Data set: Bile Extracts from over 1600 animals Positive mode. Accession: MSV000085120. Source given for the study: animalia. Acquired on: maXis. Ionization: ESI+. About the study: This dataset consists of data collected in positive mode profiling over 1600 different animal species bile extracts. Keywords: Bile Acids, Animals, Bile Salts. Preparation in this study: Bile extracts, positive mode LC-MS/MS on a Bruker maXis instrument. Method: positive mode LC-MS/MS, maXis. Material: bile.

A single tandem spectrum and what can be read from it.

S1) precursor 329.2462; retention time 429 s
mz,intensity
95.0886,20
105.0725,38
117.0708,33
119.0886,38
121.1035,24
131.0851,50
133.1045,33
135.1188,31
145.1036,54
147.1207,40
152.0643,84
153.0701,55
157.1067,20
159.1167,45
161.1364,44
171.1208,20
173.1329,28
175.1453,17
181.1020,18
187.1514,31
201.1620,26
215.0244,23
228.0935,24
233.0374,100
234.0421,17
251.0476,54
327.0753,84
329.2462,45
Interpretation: The ion is C22H33O2+. A better scan would help confirm this. Some main peaks are unassigned, so the spectrum may be mixed.
